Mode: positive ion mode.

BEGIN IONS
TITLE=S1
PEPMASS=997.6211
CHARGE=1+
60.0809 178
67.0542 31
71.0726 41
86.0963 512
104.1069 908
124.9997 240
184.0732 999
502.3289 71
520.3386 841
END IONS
Small ions: 104.1069 C5H14NO+, 86.0963 C5H12N+, 60.0809 C3H10N+. Commonly read as 104.1069 (choline), though other structures fit. No confident formula. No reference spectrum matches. Retention time: 440 s.

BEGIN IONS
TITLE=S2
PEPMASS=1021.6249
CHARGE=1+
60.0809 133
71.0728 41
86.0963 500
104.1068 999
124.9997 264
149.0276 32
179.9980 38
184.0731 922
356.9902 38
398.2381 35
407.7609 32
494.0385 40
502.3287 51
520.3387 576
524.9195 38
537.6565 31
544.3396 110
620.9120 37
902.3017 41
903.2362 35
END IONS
Small ions: 104.1068 C5H14NO+, 86.0963 C5H12N+, 60.0809 C3H10N+. Commonly read as 104.1068 (choline), though other structures fit. No confident formula. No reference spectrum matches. Retention time: 439 s.

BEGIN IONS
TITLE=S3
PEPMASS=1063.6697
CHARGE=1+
60.0809 189 C3H10N+
71.0729 70
86.0963 577 C5H12N+
104.1068 999 C5H14NO+
124.9997 316 C2H6O4P+
184.0731 906 C5H15NO4P+
502.3293 32
520.3388 430
526.3306 36
544.3386 389
END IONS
Tentatively the lipid LPC 19:3 (C27H50NO7P, [2M+H]+). Another ion of the same compound would help confirm this. Retention time: 440 s.

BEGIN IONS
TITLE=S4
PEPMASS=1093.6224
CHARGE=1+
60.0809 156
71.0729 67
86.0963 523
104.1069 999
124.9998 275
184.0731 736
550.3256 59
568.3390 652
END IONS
Small ions: 104.1069 C5H14NO+, 86.0963 C5H12N+, 60.0809 C3H10N+. Commonly read as 104.1069 (choline), though other structures fit. No confident formula. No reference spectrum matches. Retention time: 436 s.

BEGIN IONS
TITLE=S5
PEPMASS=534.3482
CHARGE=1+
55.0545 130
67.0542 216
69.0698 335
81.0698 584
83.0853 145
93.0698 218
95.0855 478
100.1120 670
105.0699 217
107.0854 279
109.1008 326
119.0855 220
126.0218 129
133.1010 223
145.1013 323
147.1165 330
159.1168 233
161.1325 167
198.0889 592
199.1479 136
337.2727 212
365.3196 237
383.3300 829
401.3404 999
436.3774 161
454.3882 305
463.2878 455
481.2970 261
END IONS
Small ions: 161.1325 C12H17+, 159.1168 C12H15+, 147.1165 C11H15+, 145.1013 C11H13+, 119.0855 C9H11+, 109.1008 C8H13+, 107.0854 C8H11+, 105.0699 C8H9+, 100.1120 C6H14N+, 95.0855 C7H11+, 93.0698 C7H9+, 83.0853 C6H11+, 81.0698 C6H9+, 69.0698 C5H9+, 67.0542 C5H7+, 55.0545 C4H7+. No confident formula. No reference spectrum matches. Retention time: 452 s.

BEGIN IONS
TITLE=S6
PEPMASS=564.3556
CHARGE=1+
69.0700 113 C5H9+
81.0698 302 C6H9+
93.0698 154 C7H9+
95.0853 162 C7H11+
105.0696 161 C8H9+
107.0854 229 C8H11+
109.1011 146 C8H13+
119.0854 122 C9H11+
121.1012 145 C9H13+
123.1167 405 C9H15+
133.1006 123
141.1271 182 C9H17O+
145.1011 243 C11H13+
147.1169 156 C11H15+
157.1012 111 C12H13+
159.1167 171 C12H15+
173.1326 115 C13H17+
213.1631 146 C16H21+
227.1789 108 C17H23+
253.1950 240 C19H25+
377.3186 411
395.3297 999
413.3405 834
431.3520 278
448.3752 128
466.3860 181
475.2854 165 C28H43O4S+ loss of H11NO4
493.2970 184 C28H45O5S+ loss of H9NO3
END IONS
Ion C28H54NO8S+, likely [M+NH4]+ of C28H50O8S; structure open. Retention time: 442 s.
Structure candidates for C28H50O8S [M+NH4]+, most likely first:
CC(CCC(C)(O)C(C)(C)OS(=O)(=O)O)C1CCC2C3C(O)CC4CC(O)CCC4(C)C3CC(O)C12C (in silico): 13%
not listed: 87%

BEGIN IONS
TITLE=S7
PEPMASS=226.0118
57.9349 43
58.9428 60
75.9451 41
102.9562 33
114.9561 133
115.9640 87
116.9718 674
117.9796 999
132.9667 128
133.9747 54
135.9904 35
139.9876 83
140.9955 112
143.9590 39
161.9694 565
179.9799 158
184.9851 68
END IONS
Likely inorganic or metal-containing ion. Retention time: 443 s.

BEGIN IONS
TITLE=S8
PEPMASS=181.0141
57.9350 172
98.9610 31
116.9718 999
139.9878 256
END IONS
Likely inorganic or metal-containing ion. Retention time: 442 s.

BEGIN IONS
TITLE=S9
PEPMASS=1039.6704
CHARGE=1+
60.0809 194 C3H10N+
71.0729 68
86.0963 612 C5H12N+
104.1068 999 C5H14NO+
124.9997 297 C2H6O4P+
184.0731 912 C5H15NO4P+
502.3279 56 C26H49NO6P+
520.3390 664
END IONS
Ion formula probably C52H101N2O14P2+. Retention time: 440 s.

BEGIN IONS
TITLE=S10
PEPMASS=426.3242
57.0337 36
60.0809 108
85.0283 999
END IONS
Small ions: 85.0283 C4H5O2+, 60.0809 C3H10N+. Commonly read as 85.0283 (the acylcarnitine marker), though other structures fit. No confident formula. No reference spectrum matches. Retention time: 435 s.

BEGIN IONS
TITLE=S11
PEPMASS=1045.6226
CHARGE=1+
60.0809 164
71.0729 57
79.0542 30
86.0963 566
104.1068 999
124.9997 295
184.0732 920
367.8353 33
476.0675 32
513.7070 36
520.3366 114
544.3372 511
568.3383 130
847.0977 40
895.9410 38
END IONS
Small ions: 104.1068 C5H14NO+, 86.0963 C5H12N+, 60.0809 C3H10N+. Commonly read as 104.1068 (choline), though other structures fit. No confident formula. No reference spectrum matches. Retention time: 438 s.

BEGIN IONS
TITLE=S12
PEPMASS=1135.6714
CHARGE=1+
60.0809 196 C3H10N+
71.0729 91
86.0963 522 C5H12N+
104.1069 999 C5H14NO+
124.9998 273 C2H6O4P+
184.0732 967 C5H15NO4P+
550.3310 64
568.3391 569
END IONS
Ion formula probably C60H101N2O14P2+. Likely class: Glycerophospholipids. Retention time: 437 s.

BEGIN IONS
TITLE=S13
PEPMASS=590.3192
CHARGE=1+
60.0810 37
79.0543 34
86.0963 177 C5H12N+
91.0629 60
104.1069 999 C5H14NO+
146.9817 102 C2H5NaO4P+
531.2470 350 C27H41NaO7P+ loss of C3H9N
590.3210 128 C30H50NNaO7P+ precursor
END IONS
Tentatively the lipid LPC 22:6 (C30H50NO7P, [M+Na]+). Retention time: 436 s.

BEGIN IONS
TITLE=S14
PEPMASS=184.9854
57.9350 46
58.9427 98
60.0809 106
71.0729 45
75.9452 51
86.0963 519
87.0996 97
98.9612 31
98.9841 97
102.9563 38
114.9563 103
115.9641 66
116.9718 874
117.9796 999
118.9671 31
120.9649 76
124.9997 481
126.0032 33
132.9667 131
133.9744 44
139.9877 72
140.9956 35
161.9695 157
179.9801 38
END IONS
Likely inorganic or metal-containing ion. Retention time: 447 s.

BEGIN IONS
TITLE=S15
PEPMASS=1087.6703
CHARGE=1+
60.0809 191 C3H10N+
71.0729 65
86.0963 530 C5H12N+
98.9841 34
104.1069 999 C5H14NO+
124.9997 286 C2H6O4P+
184.0732 967 C5H15NO4P+
520.3395 159
544.3389 239
568.3386 154
END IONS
Ion formula probably C56H101N2O14P2+. Retention time: 438 s.

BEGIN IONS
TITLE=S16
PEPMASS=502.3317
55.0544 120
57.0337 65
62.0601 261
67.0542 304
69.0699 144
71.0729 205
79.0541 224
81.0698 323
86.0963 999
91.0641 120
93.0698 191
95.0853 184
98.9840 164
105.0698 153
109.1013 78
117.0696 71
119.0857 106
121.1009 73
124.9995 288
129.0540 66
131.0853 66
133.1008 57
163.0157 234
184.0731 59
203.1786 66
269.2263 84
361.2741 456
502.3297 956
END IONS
Small ions: 131.0853 C10H11+, 121.1009 C9H13+, 119.0857 C9H11+, 117.0696 C9H9+, 109.1013 C8H13+, 105.0698 C8H9+, 95.0853 C7H11+, 93.0698 C7H9+, 86.0963 C5H12N+, 81.0698 C6H9+, 79.0541 C6H7+, 69.0699 C5H9+, 67.0542 C5H7+, 62.0601 C2H8NO+, 57.0337 C3H5O+, 55.0544 C4H7+. No confident formula. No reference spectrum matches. Retention time: 440 s.

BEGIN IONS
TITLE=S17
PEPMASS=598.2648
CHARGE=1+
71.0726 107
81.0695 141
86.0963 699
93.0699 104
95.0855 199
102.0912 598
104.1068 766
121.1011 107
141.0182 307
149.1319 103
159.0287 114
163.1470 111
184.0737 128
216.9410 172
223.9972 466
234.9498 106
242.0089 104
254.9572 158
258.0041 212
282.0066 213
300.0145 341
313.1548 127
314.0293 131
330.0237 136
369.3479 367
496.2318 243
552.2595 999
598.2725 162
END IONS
Neutral losses: CH2O2 to 552.2595. Small ions: 159.0287 C6H7O5+, 149.1319 C11H17+, 141.0182 C6H5O4+, 121.1011 C9H13+, 104.1068 C5H14NO+, 102.0912 C5H12NO+, 95.0855 C7H11+, 93.0699 C7H9+, 86.0963 C5H12N+, 81.0695 C6H9+. Commonly read as 104.1068 (choline), though other structures fit. Candidate ion formulas, none certain: C27H45NNaO10S+, score 0.38. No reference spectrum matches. Retention time: 454 s.

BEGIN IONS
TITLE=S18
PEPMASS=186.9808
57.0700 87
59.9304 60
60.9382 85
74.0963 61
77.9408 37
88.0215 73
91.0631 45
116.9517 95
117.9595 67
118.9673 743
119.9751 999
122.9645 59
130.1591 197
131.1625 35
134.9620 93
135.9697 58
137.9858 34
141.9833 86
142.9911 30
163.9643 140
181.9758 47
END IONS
Likely inorganic or metal-containing ion. Retention time: 444 s.

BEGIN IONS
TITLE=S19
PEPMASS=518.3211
57.0336 43 C3H5O+
57.0700 266 C4H9+
67.0542 91 C5H7+
68.0482 40
69.0699 78 C5H9+
71.0729 95
71.0856 229 C5H11+
72.0537 36
81.0698 159 C6H9+
83.0851 67 C6H11+
85.1010 106 C6H13+
86.0963 672 C5H12N+
95.0853 159 C7H11+
104.1068 74 C5H14NO+
105.0702 47 C8H9+
109.1010 131 C8H13+
126.0216 52
146.9817 687 C2H5NaO4P+
197.2198 40
200.8520 44
243.9122 40
278.0270 54
313.2744 326 C19H37O3+
432.1270 41
459.2472 999 C21H41NaO7P+ loss of C3H9N
464.2857 55
518.3219 694 C24H50NNaO7P+ precursor
END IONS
Probably LPC 16:0, C24H50NO7P, as [M+Na]+. Retention time: 447 s.

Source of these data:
Sample origin: Mus musculus
Acquired on: Q Exactive
Study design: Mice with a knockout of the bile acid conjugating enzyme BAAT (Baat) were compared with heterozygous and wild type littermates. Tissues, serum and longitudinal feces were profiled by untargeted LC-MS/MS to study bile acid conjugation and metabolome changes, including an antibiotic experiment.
Sample: extract: 70% methanol; material: gallbladder
Title: BAAT knockout mouse metabolome
Keywords: Mouse, bile acid, BAAT
